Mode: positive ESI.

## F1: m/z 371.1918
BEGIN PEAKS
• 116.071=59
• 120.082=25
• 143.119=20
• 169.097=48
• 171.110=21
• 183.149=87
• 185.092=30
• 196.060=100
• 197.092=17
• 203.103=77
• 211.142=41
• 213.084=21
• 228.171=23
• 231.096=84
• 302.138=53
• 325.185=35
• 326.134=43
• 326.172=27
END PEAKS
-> Best ion formula, uncertain: C16H27N4O6+. This spectrum alone may not be enough to confirm it. Estimated probability 0.54. Retention time: 2.7 min.
Peak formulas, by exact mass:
  116.071: C5H10NO2+
  143.119: C7H15N2O+
  169.097: C8H13N2O2+
  183.149: C10H19N2O+
  185.092: C8H13N2O3+
  196.060: C9H10NO4+
  197.092: C9H13N2O3+
  203.103: C8H15N2O4+
  228.171: C11H22N3O2+
  302.138: C15H18N4O3+•
  326.134: C14H20N3O6+ loss of C2H7N
  326.172: C15H24N3O5+ loss of CH3NO

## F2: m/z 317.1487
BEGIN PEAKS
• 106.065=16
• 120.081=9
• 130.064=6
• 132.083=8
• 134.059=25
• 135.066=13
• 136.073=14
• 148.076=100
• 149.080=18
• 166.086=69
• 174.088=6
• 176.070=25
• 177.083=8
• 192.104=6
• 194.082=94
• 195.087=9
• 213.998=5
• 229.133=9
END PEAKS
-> Ion C17H21N2O4+, likely [M+H]+ of C17H20N2O4; structure open. Estimated probability 0.84. Retention time: 3.6 min.
Structure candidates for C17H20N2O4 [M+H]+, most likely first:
  Cc1c(C=O)[nH]c(Cc2[nH]c(C=O)c(C)c2CCC(=O)O)c1C (in silico), p=0.13
  Cc1c(C=O)[nH]c(Cc2[nH]c(C=O)c(CCC(=O)O)c2C)c1C (in silico), p=0.03
  not listed, p=0.84
Peak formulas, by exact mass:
  106.065: C7H8N+
  120.081: C8H10N+
  134.059: C8H8NO+
  148.076: C9H10NO+
  166.086: C9H12NO2+
  176.070: C10H10NO2+
  194.082: C10H12NO3+
  229.133: C14H17N2O+ loss of C3H4O3

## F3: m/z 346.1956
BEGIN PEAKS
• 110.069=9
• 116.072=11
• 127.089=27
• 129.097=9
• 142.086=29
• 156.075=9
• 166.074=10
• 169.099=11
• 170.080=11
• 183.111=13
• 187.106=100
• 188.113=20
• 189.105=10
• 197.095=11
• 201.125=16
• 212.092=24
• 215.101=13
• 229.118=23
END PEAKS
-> By mass alone: 142.086 C7H12NO2+. Formula: undetermined. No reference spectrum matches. Retention time: 2.5 min.

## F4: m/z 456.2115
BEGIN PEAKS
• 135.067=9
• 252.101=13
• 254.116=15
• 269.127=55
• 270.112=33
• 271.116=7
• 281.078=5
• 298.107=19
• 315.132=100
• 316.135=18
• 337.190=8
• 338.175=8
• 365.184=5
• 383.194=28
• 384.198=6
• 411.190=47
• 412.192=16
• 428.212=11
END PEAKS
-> Composition C24H30N3O6+; not identified further. Retention time: 2.3 min.

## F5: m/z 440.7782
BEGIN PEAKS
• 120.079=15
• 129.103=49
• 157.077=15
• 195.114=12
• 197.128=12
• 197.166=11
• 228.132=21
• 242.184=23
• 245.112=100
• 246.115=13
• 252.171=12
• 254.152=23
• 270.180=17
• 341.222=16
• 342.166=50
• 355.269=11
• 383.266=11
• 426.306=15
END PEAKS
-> By mass alone: 157.077 C10H9N2+, 129.103 C6H13N2O+. Formula: undetermined. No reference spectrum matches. Retention time: 3.0 min.

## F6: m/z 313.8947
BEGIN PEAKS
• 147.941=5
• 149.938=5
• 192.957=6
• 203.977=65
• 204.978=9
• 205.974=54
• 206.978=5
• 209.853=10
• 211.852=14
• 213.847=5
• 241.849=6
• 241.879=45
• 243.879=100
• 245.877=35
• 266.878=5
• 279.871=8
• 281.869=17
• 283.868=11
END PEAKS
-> Reads as inorganic or metal-containing ion. Estimated probability 0.80. Retention time: 1.1 min.

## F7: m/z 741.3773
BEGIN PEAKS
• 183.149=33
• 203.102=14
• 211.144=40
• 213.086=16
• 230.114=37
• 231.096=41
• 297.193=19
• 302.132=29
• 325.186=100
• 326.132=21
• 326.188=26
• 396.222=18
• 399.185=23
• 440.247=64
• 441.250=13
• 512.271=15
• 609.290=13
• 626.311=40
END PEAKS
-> Ion C32H53N8O12+, likely [M+H]+ of C32H52N8O12; structure open. Estimated probability 0.70. Retention time: 2.7 min.
Peak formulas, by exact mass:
  183.149: C10H19N2O+
  203.102: C8H15N2O4+
  211.144: C11H19N2O2+
  213.086: C7H11N5O3+•
  231.096: C7H13N5O4+•
  297.193: C14H25N4O3+
  325.186: C14H29O8+
  396.222: C17H34NO9+
  440.247: C15H34N7O8+

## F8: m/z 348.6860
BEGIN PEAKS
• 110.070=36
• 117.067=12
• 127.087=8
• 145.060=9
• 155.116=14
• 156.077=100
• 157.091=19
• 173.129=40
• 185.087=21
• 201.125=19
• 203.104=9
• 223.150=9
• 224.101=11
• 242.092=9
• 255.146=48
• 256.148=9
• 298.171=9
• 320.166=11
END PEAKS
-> Formula: undetermined. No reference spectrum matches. Retention time: 2.1 min.

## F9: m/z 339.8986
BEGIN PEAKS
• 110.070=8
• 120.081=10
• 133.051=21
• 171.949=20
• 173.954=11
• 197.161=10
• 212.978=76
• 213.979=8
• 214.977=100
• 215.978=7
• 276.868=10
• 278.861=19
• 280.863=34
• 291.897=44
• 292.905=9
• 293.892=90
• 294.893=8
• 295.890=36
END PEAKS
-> Reads as inorganic or metal-containing ion. Estimated probability 0.80. Retention time: 1.3 min.

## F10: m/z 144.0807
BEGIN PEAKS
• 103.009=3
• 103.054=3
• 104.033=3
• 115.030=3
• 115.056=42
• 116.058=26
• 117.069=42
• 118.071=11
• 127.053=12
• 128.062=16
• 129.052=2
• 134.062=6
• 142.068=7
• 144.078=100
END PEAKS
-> Neutral losses: NH3 to 127.053, HCN to 117.069. By mass alone: 103.054 C8H7+. Formula: undetermined. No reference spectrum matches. Retention time: 1.2 min.

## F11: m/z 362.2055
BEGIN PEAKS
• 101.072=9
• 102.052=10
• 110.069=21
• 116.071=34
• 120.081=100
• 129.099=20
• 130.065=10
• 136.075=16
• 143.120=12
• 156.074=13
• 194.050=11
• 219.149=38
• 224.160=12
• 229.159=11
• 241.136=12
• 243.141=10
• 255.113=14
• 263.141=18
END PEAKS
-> By mass alone: 130.065 C9H8N+, 120.081 C8H10N+, 116.071 C5H10NO2+. Formula: undetermined. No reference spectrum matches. Retention time: 2.8 min.

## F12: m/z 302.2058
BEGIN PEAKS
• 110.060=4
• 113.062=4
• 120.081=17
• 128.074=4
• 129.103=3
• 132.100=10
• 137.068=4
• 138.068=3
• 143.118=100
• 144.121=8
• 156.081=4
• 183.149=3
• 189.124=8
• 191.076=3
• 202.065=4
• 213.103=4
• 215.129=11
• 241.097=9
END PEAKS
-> Formula: undetermined. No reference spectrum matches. Retention time: 2.9 min.

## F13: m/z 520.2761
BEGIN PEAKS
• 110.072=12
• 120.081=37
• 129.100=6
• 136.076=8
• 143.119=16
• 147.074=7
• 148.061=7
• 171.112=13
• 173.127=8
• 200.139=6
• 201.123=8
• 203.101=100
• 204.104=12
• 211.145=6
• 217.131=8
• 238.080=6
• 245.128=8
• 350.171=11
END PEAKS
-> Ion C25H38N5O7+, likely [M+H]+ of C25H37N5O7; structure open. Class: Polypeptides. A better scan would help confirm this. Estimated probability 0.84. Retention time: 2.9 min.
Peak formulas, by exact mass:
  110.072: C5H8N3+
  120.081: C8H10N+
  136.076: C8H10NO+
  143.119: C7H15N2O+
  200.139: C9H18N3O2+
  201.123: C9H17N2O3+
  245.128: C14H17N2O2+
  350.171: C17H24N3O5+

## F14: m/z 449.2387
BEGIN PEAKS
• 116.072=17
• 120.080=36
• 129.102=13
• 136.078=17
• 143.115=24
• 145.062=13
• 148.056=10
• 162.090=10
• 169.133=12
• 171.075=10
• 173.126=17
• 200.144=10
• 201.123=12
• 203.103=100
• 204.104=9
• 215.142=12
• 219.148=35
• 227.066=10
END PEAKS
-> Best ion formula, uncertain: C22H33N4O6+. This spectrum alone may not be enough to confirm it. Estimated probability 0.71. Retention time: 2.6 min.
Peak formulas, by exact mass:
  116.072: C5H10NO2+
  129.102: C6H13N2O+
  145.062: C5H9N2O3+
  169.133: C9H17N2O+
  200.144: C14H18N+
  203.103: C8H15N2O4+
  215.142: C13H17N3+•
  227.066: C9H11N2O5+

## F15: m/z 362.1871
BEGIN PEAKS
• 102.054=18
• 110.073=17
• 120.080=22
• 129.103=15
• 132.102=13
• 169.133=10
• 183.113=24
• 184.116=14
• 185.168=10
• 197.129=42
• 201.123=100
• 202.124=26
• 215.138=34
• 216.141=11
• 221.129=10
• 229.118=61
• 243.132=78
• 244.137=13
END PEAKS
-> By mass alone: 169.133 C9H17N2O+. Formula: undetermined. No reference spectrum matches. Retention time: 2.6 min.

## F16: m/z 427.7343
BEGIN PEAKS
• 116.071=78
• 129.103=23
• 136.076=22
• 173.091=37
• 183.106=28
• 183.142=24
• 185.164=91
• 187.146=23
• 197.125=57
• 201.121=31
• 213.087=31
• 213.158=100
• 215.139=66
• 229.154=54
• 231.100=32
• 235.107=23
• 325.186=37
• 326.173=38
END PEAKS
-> By mass alone: 136.076 C8H10NO+, 129.103 C6H13N2O+, 116.071 C5H10NO2+. Formula: undetermined. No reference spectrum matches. Retention time: 3.0 min.

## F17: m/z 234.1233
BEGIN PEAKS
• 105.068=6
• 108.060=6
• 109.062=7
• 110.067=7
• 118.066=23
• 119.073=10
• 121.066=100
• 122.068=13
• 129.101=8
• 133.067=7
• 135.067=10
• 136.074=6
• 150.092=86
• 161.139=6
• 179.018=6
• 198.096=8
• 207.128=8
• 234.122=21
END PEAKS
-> Ion C12H16N3O2+, likely [M+H]+ of C12H15N3O2; structure open. A better scan would help confirm this. Estimated probability 0.90. Retention time: 2.7 min.
Peak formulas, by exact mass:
  118.066: C8H8N+
  119.073: C8H9N+•
  121.066: C8H9O+
  150.092: C9H12NO+ loss of C3H4N2O
  234.122: C12H16N3O2+ precursor

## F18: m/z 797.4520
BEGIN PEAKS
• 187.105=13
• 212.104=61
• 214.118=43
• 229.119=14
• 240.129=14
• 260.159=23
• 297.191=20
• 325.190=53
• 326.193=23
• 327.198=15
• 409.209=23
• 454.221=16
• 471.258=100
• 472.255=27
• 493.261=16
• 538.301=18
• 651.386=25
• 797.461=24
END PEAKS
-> Best ion formula, uncertain: C35H61N10O11+. A better scan would help confirm this. Estimated probability 0.73. Retention time: 3.2 min.
Peak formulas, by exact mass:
  214.118: C9H16N3O3+
  327.198: C10H27N6O6+
  797.461: C35H61N10O11+ precursor

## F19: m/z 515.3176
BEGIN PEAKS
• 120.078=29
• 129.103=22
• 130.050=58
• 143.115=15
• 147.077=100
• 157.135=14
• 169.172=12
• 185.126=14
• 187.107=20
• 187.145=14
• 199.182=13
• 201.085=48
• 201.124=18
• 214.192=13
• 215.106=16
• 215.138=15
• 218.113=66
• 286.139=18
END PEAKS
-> By mass alone: 147.077 C5H11N2O3+, 130.050 C5H8NO3+. Formula: undetermined. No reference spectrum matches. Retention time: 3.1 min.

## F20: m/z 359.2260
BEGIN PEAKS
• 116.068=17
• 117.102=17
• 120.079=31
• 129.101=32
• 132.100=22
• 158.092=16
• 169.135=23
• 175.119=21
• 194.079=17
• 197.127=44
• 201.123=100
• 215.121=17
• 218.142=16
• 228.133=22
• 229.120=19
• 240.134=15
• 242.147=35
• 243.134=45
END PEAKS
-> By mass alone: 158.092 C6H12N3O2+, 117.102 C5H13N2O+. Formula: undetermined. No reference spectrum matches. Retention time: 2.6 min.

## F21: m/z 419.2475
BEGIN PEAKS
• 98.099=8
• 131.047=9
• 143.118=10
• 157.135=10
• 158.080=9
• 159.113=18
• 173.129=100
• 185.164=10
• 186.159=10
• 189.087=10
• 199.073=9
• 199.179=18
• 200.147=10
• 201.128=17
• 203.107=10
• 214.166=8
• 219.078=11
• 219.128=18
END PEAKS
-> By mass alone: 173.129 C8H17N2O2+, 159.113 C7H15N2O2+, 143.118 C7H15N2O+. Formula: undetermined. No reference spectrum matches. Retention time: 1.3 min.

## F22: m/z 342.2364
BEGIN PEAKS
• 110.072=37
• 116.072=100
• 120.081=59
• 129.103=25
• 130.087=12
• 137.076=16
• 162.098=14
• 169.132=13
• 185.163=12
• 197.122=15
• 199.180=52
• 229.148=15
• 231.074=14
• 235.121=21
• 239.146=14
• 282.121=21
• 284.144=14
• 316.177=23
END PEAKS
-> By mass alone: 130.087 C6H12NO2+, 120.081 C8H10N+. Formula: undetermined. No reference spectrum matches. Retention time: 2.8 min.

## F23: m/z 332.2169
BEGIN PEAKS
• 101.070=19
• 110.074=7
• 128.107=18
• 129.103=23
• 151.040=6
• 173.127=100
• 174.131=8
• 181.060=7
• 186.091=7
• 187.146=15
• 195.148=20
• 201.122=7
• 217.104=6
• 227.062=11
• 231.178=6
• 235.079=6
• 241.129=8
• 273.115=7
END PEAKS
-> Best ion formula, uncertain: C15H30N3O5+. A better scan would help confirm this. Retention time: 2.3 min.

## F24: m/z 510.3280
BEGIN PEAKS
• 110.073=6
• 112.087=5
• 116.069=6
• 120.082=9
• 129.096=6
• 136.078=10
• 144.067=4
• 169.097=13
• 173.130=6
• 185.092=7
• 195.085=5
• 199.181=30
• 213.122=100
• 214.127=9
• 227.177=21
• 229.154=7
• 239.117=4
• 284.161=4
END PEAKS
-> Ion C25H44N5O6+, likely [M+H]+ of C25H43N5O6; structure open. Class: Polypeptides. A better scan would help confirm this. Estimated probability 0.85. Retention time: 2.9 min.
Peak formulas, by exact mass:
  112.087: C5H10N3+
  169.097: C8H13N2O2+
  185.092: C8H13N2O3+
  199.181: C11H23N2O+
  213.122: C8H15N5O2+•
  229.154: C11H21N2O3+
  284.161: C13H22N3O4+

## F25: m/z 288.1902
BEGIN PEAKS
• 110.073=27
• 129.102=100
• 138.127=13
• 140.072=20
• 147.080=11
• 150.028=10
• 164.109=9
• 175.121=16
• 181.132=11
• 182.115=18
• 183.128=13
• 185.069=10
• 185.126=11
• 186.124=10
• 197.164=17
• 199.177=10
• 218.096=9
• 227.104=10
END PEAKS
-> By mass alone: 129.102 C6H13N2O+. Formula: undetermined. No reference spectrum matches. Retention time: 2.4 min.

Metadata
Study organism: Coral
Mass spectrometer: Q Exactive
Study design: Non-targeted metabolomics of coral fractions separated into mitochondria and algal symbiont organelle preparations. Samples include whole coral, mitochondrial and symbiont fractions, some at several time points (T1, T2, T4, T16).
Data set: Coral Organelles
